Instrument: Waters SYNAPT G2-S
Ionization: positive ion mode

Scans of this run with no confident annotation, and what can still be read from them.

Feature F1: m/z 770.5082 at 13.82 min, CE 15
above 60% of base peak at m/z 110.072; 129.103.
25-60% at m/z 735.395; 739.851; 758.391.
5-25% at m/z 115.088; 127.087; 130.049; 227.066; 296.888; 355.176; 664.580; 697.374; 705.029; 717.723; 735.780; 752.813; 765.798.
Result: Small ions: 129.103 C6H13N2O+, 127.087 C6H11N2O+. No formula scored well. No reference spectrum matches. The spectrum may be mixed.

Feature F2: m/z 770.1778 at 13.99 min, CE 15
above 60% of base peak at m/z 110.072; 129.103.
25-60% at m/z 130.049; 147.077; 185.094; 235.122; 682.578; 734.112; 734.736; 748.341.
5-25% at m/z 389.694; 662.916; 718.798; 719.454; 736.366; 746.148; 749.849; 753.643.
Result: Small ions: 147.077 C5H11N2O3+, 129.103 C6H13N2O+. No formula scored well. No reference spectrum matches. The spectrum may be mixed.

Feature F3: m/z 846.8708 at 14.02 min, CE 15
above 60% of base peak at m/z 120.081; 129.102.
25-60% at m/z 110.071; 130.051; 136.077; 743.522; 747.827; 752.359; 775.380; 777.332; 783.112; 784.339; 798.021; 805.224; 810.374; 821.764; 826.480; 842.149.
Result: Small ions: 136.077 C8H10NO+, 129.102 C6H13N2O+, 120.081 C8H10N+. Often a marker: 136.077 (tyrosine immonium), 120.081 (phenylalanine immonium); isomers are possible. No formula scored well. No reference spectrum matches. The spectrum may be mixed.

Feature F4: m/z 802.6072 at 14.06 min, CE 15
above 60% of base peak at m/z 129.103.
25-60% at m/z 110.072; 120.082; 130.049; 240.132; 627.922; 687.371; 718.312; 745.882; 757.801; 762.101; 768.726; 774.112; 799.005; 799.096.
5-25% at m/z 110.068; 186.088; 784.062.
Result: Small ions: 129.103 C6H13N2O+. No formula scored well. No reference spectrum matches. The spectrum may be mixed.

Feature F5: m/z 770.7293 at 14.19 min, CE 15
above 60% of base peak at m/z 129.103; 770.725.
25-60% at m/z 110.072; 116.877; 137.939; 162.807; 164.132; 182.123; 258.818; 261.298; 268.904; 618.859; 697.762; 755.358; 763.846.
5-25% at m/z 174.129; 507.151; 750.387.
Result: Small ions: 174.129 C12H16N+, 129.103 C6H13N2O+. No formula scored well. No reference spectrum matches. The spectrum may be mixed.

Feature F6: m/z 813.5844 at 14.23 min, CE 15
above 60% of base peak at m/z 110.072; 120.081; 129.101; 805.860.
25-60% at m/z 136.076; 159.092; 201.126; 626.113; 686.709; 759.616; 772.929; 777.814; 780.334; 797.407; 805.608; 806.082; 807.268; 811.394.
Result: Small ions: 159.092 C10H11N2+, 136.076 C8H10NO+, 120.081 C8H10N+. Often a marker: 159.092 (tryptophan immonium), 136.076 (tyrosine immonium), 120.081 (phenylalanine immonium); isomers are possible. No formula scored well. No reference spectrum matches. The spectrum may be mixed.

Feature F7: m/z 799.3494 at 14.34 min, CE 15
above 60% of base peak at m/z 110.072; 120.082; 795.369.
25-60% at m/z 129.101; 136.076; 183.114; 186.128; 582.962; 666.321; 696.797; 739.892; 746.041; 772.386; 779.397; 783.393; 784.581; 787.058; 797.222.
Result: Small ions: 136.076 C8H10NO+, 110.072 C5H8N3+. Often a marker: 136.076 (tyrosine immonium), 110.072 (histidine immonium); isomers are possible. No formula scored well. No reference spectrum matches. The spectrum may be mixed.

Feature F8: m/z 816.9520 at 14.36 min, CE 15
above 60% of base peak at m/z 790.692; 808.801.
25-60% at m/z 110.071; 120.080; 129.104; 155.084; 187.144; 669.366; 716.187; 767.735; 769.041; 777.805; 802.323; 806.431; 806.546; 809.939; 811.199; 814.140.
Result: Small ions: 110.071 C5H8N3+. Often a marker: 110.071 (histidine immonium); isomers are possible. No formula scored well. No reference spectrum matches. The spectrum may be mixed.

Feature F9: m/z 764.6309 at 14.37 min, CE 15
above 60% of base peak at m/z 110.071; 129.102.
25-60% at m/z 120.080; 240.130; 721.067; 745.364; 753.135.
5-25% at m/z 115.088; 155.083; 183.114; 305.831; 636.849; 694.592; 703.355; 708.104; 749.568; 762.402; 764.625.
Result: Small ions: 120.080 C8H10N+, 110.071 C5H8N3+. Often a marker: 120.080 (phenylalanine immonium), 110.071 (histidine immonium); isomers are possible. No formula scored well. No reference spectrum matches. The spectrum may be mixed.

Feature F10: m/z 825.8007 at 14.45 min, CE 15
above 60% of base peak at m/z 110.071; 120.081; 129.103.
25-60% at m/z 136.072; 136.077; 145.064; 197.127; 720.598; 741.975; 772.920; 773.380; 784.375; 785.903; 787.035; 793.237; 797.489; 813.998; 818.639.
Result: Small ions: 129.103 C6H13N2O+, 120.081 C8H10N+. Often a marker: 120.081 (phenylalanine immonium); isomers are possible. No formula scored well. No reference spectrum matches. The spectrum may be mixed.

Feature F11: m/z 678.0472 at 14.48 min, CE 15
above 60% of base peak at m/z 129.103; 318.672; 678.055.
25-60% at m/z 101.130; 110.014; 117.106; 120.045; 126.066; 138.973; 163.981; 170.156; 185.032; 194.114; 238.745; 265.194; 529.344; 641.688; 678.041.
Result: Small ions: 129.103 C6H13N2O+, 126.066 C5H8N3O+. No formula scored well. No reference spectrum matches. The spectrum may be mixed.

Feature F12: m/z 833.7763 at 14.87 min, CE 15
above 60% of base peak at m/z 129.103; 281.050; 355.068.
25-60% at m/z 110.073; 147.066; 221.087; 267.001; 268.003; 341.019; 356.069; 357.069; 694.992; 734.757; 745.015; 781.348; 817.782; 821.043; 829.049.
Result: Small ions: 147.066 C6H11O4+, 129.103 C6H13N2O+. No formula scored well. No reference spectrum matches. The spectrum may be mixed.

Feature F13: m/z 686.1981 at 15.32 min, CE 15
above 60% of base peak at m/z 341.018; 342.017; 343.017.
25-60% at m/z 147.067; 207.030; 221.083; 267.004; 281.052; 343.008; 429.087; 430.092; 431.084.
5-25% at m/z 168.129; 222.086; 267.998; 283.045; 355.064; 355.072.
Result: Small ions: 147.067 C7H7N4+. No formula scored well. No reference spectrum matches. The spectrum may be mixed.

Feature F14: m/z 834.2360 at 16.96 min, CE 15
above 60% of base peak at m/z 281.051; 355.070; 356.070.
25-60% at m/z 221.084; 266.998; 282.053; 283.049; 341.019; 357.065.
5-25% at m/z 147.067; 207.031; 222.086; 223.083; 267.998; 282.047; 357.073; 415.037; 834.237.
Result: Small ions: 147.067 C7H7N4+. No formula scored well. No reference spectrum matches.
